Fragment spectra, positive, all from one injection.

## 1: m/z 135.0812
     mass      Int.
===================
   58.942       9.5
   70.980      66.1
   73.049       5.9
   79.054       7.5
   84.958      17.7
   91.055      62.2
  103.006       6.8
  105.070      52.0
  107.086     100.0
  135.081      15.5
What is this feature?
Ion C9H11O+, likely [M+H]+ of C9H10O; structure open. Estimated probability 0.79. Observed at 14.4 min.
Assigned peaks: 79.054 C6H7+ loss of C3H4O; 91.055 C7H7+ loss of C2H4O; 105.070 C8H9+ loss of CH2O; 107.086 C8H11+ loss of CO; 135.081 C9H11O+ precursor

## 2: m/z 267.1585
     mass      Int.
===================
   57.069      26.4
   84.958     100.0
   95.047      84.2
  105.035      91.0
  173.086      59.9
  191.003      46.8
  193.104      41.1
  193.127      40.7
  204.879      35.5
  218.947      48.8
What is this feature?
Ion formula probably C15H23O4+. The call may need more than this one scan. Some main peaks are unassigned, so the spectrum may be mixed. Observed at 14.4 min.

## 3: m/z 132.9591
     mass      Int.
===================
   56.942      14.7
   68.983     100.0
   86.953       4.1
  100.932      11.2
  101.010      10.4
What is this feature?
Likely inorganic or metal-containing ion. Estimated probability 0.80. Observed at 14.5 min.

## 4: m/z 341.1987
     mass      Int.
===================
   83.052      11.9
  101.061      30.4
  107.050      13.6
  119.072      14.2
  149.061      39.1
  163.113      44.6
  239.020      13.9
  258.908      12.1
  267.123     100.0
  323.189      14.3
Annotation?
Ion C18H29O6+, likely [M+H]+ of C18H28O6; structure open. Class: Benzene and substituted derivatives. A better scan would help confirm this. Estimated probability 0.91. Observed at 14.5 min.
Assigned peaks: 101.061 C5H9O2+; 107.050 C7H7O+; 119.072 C5H11O3+; 149.061 C9H9O2+ loss of C9H20O4; 163.113 C11H15O+ loss of C7H14O5; 267.123 C14H19O5+ loss of C4H10O; 323.189 C18H27O5+ loss of H2O
Ranked candidates for C18H28O6 [M+H]+: CC(C)(C)c1cc(CCC(=O)OCC(CO)(CO)CO)ccc1O (in silico): 0.19; other: 0.81

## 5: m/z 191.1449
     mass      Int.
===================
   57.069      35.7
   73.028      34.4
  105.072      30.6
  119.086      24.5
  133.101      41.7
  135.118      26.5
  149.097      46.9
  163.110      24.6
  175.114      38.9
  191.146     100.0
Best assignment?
Composition C13H19O+; not identified further. A better scan would help confirm this. Observed at 14.5 min.

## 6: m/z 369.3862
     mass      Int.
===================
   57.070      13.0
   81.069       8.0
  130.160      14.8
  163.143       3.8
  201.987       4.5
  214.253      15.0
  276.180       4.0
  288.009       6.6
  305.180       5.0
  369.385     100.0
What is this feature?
Ion formula probably C23H49N2O+. Observed at 14.5 min.

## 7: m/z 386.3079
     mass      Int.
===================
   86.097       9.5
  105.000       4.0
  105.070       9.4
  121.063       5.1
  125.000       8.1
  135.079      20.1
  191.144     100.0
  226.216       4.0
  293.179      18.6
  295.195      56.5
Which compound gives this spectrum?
Tentative formulas, best first: C25H40NO2+ (score 0.61, explains 42%). The first would be C25H39NO2 as [M+H]+. Assuming C25H40NO2+: fragment formulas: 191.144 C13H19O+, 105.070 C8H9+, 86.097 C5H12N+. Observed at 14.5 min.

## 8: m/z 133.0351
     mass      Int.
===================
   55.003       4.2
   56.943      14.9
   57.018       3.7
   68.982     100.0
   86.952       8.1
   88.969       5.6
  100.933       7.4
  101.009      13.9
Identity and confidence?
Likely magnesium adduct ion: MgC3H9O4+. Estimated probability 0.74. Observed at 14.6 min.

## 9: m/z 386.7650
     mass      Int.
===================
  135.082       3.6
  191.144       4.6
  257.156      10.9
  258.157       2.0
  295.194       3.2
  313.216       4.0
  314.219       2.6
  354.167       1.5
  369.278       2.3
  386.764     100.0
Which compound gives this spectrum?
No confident match or formula. Observed at 14.7 min.

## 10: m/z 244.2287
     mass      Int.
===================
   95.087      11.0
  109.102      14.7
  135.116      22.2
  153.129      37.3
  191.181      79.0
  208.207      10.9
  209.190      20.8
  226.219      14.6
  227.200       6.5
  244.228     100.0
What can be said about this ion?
Ion formula probably C14H30NO2+. Estimated probability 0.70. Observed at 14.7 min.
Assigned peaks: 95.087 C7H11+ loss of C7H19NO2; 109.102 C8H13+ loss of C6H17NO2; 191.181 C14H23+ loss of 2 H2O + NH3; 208.207 C14H26N+ loss of 2 H2O; 209.190 C14H25O+ loss of H2O + NH3; 226.219 C14H28NO+ loss of H2O; 227.200 C14H27O2+ loss of NH3; 244.228 C14H30NO2+ precursor

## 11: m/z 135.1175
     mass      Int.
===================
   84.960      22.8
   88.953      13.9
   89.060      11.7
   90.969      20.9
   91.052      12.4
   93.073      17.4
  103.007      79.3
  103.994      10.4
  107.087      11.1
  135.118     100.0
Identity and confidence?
Ion formula probably C10H15+. Some main peaks are unassigned, so the spectrum may be mixed. Observed at 14.7 min.

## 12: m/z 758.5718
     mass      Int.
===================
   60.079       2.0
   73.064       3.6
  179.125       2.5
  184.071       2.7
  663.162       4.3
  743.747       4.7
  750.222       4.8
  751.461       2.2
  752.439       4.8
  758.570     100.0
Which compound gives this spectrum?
Ion formula probably C42H81NO8P+. Observed at 14.7 min.

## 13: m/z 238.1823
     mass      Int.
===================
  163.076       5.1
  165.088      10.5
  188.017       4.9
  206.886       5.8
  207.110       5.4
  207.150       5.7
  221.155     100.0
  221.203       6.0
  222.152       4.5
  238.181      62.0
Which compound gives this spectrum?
Ion formula probably C14H24NO2+. A better scan would help confirm this. Estimated probability 0.88. Observed at 14.8 min.
Assigned peaks: 221.155 C14H21O2+ loss of NH3; 222.152 C13H20NO2+ loss of CH4; 238.181 C14H24NO2+ precursor

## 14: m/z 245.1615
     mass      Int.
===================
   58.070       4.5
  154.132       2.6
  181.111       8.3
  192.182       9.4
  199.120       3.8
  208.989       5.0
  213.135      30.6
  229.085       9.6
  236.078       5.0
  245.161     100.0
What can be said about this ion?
Mass differences fit CH4O to 213.135, C2H6O to 199.120. Observed at 14.8 min.

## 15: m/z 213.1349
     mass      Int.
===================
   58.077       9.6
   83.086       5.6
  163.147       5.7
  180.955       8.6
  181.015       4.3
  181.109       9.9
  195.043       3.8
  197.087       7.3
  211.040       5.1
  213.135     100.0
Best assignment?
Mass differences fit CH4O to 181.109. Observed at 14.8 min.

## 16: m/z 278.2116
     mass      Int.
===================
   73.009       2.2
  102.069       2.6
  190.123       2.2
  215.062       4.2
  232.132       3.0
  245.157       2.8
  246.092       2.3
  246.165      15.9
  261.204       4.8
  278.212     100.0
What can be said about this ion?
Ion formula probably C15H29NNaO2+. This ion alone may not settle the call. Observed at 14.9 min.

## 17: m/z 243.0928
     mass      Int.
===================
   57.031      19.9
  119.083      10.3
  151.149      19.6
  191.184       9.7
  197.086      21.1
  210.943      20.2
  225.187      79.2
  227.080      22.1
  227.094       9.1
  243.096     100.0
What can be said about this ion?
Mass differences fit CH2O2 to 197.086. Observed at 14.9 min.

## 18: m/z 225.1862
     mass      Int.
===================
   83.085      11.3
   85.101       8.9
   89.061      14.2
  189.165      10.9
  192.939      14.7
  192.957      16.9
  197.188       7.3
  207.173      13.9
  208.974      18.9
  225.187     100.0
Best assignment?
Ion formula probably C14H25O2+. Observed at 14.9 min.

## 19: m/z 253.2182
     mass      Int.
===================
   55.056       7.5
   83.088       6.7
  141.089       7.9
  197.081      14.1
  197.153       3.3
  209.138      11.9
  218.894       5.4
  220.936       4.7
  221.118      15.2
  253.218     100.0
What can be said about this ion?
Ion formula probably C16H29O2+. A better scan would help confirm this. Observed at 15.0 min.

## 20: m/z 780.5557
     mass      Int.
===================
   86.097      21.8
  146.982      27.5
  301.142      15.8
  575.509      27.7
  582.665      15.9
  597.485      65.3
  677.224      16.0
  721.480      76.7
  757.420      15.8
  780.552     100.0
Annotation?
Probably PC 34:2, C42H80NO8P, as [M+Na]+. Estimated probability 0.83. Observed at 15.0 min.
Assigned peaks: 86.097 C5H12N+; 146.982 C2H5NaO4P+; 721.480 C39H71NaO8P+ loss of C3H9N; 780.552 C42H80NNaO8P+ precursor

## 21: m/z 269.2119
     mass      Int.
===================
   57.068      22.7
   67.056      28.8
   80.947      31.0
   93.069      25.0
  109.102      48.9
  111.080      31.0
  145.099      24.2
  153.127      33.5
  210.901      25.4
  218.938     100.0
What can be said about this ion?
Ion formula probably C16H29O3+. Some main peaks are unassigned, so the spectrum may be mixed. Observed at 15.0 min.

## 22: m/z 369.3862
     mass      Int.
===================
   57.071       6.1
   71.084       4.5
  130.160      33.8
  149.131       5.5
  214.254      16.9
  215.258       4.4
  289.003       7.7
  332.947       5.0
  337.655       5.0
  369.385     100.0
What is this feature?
Ion formula probably C23H49N2O+. Estimated probability 0.71. Observed at 15.0 min.
Assigned peaks: 57.071 C4H9+; 71.084 C5H11+; 130.160 C8H20N+; 214.254 C14H32N+ loss of C9H17NO; 369.385 C23H49N2O+ precursor

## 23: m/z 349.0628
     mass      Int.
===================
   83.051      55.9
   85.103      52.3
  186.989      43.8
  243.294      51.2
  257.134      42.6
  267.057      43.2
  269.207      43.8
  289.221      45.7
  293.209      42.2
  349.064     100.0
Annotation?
No annotation. Observed at 15.1 min.

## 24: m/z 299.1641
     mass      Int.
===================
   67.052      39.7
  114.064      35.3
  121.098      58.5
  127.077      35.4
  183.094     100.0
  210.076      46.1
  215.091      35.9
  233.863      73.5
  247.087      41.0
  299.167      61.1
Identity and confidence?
No confident match or formula. Observed at 15.1 min.

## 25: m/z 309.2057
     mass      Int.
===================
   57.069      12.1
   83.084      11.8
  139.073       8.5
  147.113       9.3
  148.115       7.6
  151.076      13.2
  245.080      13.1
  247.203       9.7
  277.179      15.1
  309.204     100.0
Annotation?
Ion formula probably C16H30NaO4+. The call may need more than this one scan. Estimated probability 0.76. Observed at 15.1 min.
Assigned peaks: 57.069 C4H9+; 139.073 C6H12NaO2+ loss of C10H18O2; 151.076 C9H11O2+ loss of C7H19NaO2; 247.203 C15H28NaO+ loss of CH2O3; 277.179 C15H26NaO3+ loss of CH4O; 309.204 C16H30NaO4+ precursor

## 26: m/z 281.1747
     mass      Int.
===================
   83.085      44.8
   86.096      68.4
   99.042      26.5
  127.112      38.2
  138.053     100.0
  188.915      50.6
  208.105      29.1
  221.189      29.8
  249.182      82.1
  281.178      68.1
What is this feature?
Unassigned. Observed at 15.1 min.

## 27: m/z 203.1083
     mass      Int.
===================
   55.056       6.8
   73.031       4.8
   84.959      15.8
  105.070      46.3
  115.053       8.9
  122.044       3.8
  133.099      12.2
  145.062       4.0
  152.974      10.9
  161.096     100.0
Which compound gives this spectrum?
Ion C13H15O2+, likely [M+H]+ of C13H14O2; structure open. A better scan would help confirm this. Estimated probability 0.80. Observed at 15.1 min.
Assigned peaks: 105.070 C8H9+ loss of C5H6O2; 161.096 C11H13O+ loss of C2H2O
Ranked candidates for C13H14O2 [M+H]+: octadecanoyl-[ACP], C=C(C)C1Cc2cc(C(C)=O)ccc2O1: 0.15; other: 0.85

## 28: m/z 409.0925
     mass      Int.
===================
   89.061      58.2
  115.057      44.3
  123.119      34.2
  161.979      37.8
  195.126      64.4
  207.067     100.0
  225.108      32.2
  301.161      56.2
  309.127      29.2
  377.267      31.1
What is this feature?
Unassigned. Observed at 15.1 min.

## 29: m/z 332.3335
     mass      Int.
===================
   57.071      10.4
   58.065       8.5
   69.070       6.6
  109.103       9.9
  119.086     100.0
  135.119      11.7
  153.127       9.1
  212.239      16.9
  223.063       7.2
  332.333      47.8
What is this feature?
Ion formula probably C23H42N+. Estimated probability 0.89. Observed at 15.1 min.
Assigned peaks: 57.071 C4H9+; 58.065 C3H8N+; 69.070 C5H9+; 109.103 C8H13+; 119.086 C9H11+; 135.119 C10H15+ loss of C13H27N; 212.239 C14H30N+ loss of C9H12; 332.333 C23H42N+ precursor

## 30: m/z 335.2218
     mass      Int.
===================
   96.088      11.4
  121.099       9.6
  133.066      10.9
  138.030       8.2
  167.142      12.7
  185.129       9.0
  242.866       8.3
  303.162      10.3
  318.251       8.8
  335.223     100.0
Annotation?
Unassigned. Observed at 15.2 min.

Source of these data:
Organism or sample type: Mus musculus
Instrument: 6545 Q-TOF LC/MS
Study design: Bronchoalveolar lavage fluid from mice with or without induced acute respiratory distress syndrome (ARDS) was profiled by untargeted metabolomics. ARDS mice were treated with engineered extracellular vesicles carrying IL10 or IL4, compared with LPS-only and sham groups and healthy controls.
Extract: chloroform-methanol-water (1:3:1)
Material: bronchoalveolar lavage fluid
Latitude and longitude as deposited: 40.00 N, 83.02 W
Health: ARDS model
Treatment: LPS ARDS plus IL10 engineered EVs
Project: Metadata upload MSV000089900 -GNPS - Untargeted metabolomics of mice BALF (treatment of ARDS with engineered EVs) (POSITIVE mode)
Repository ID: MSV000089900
